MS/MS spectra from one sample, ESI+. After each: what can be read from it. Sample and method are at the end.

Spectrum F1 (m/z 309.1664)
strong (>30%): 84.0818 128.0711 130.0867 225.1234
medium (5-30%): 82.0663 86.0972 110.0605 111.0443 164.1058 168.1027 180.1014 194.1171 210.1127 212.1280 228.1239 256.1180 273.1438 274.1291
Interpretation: [M+H]+ of C12H24N2O7, probably fructosyl-lysine, NC(CCCCNCC(=O)C(O)C(O)C(O)CO)C(=O)O. Likely class: Carboxylic acids and derivatives. Retention 0.2 min.
Peaks:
82.0663: C5H8N+
84.0818: C5H10N+
86.0972: C5H12N+
110.0605: C6H8NO+
111.0443: C6H7O2+
128.0711: C6H10NO2+
130.0867: C6H12NO2+ from *CCCCC(N)C(=O)O
168.1027: C9H14NO2+
180.1014: C10H14NO2+
194.1171: C11H16NO2+
210.1127: C11H16NO3+ (loss of CH9NO4)
212.1280: C11H18NO3+ (loss of CH7NO4)
225.1234: C11H17N2O3+ (loss of CH8O4)
228.1239: C11H18NO4+ (loss of CH7NO3)
256.1180: C12H18NO5+ (loss of 2 H2O + NH3)
274.1291: C12H20NO6+ (loss of H2O + NH3)
Structure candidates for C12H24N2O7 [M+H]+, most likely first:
fructosyl-lysine, NC(CCCCNCC(=O)C(O)C(O)C(O)CO)C(=O)O, p=80%
other, p=20%

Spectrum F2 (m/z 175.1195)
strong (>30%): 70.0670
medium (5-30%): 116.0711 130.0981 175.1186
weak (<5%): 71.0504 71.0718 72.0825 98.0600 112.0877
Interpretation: [M+H]+ of C6H14N4O2, probably Arginine, NC(N)=NCCCC(N)C(=O)O. Much of the strong signal is not assigned to this ion. Retention 0.2 min.

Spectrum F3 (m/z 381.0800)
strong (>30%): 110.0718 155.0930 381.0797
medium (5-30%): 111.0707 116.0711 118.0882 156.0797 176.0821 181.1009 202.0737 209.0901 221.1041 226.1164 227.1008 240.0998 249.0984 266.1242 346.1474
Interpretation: Low-mass fragments fit 155.0930 C6H11N4O+, 116.0711 C5H10NO2+, 110.0718 C5H8N3+. Retention 0.3 min.

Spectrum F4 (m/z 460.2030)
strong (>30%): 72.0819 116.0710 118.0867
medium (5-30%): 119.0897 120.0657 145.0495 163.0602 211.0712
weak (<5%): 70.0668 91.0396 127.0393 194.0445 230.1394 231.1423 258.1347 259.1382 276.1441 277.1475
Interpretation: Ion formula probably C17H34NO13+. Another ion of the same compound would help confirm this. Retention 0.3 min.
Peaks:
72.0819: C4H10N+
91.0396: C3H7O3+
116.0710: C5H10NO2+
118.0867: C5H12NO2+
120.0657: C4H10NO3+
145.0495: C6H9O4+
163.0602: C6H11O5+

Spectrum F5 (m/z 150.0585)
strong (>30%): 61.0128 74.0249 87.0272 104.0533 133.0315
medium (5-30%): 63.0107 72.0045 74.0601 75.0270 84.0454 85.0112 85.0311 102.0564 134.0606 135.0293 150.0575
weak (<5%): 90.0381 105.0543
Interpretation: [M+H]+ of C5H11NO2S: Methionine, CSCCC(N)C(=O)O. Retention 0.3 min.

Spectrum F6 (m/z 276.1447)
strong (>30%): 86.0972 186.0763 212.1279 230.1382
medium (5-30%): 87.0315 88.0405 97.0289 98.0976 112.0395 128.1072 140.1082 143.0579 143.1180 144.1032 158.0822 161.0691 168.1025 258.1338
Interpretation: Ion formula C12H22NO6+; adduct and structure open. Likely class: Carboxylic acids and derivatives. Retention 0.4 min.
Peaks:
86.0972: C5H12N+
88.0405: C3H6NO2+
97.0289: C5H5O2+
98.0976: C6H12N+
112.0395: C5H6NO2+
128.1072: C7H14NO+
140.1082: C8H14NO+
144.1032: C7H14NO2+
158.0822: C7H12NO3+
168.1025: C9H14NO2+
186.0763: C8H12NO4+ (loss of C4H10O2)
212.1279: C11H18NO3+ (loss of CH2O2 + H2O)
258.1338: C12H20NO5+ (loss of H2O)
Structure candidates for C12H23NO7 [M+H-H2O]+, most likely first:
CC(C)CC(NC(C=O)C(O)C(O)C(O)CO)C(=O)O, p=46%
CC(C)CC(NCC(=O)C(O)C(O)C(O)CO)C(=O)O, p=6%
other, p=48%

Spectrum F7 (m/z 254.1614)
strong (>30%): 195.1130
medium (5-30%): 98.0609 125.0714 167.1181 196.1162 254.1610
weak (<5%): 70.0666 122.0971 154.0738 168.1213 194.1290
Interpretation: Tentatively Verpacamide A, NC(N)=NCCCC1NC(=O)C2CCCN2C1=O or a related isomer (C11H19N5O2, [M+H]+). Likely class: Carboxylic acids and derivatives. Retention 0.4 min.
Peaks:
98.0609: C5H8NO+
125.0714: C6H9N2O+
167.1181: C9H15N2O+ (loss of C2H5N3O)
194.1290: C10H16N3O+ (loss of CH4N2O)
195.1130: C10H15N2O2+ (loss of CH5N3)
254.1610: C11H20N5O2+ precursor
Structure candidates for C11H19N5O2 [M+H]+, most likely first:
Verpacamide A, NC(N)=NCCCC1NC(=O)C2CCCN2C1=O, p=68%
other, p=32%

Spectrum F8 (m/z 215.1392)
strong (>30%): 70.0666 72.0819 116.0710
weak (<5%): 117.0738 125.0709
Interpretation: Ion formula C10H19N2O3+; adduct and structure open. A better scan would help confirm this. Retention 0.4 min.
Peaks:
72.0819: C4H10N+
116.0710: C5H10NO2+ (loss of C5H9NO)
125.0709: C6H9N2O+ (loss of C4H10O2)

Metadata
Organism or sample type: Homo sapiens
Acquired on: maXis
Preparation in this study: Stool swabs extracted in 1:9 water:ethanol overnight at -20 C; milk extracted with methanol (1:4), resuspended in 1:1 methanol:water. C18 UHPLC, Bruker maXis HD qToF, positive mode MS/MS.
Method: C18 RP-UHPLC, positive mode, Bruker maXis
Clinical group: preterm infant
Material: milk feed
Study: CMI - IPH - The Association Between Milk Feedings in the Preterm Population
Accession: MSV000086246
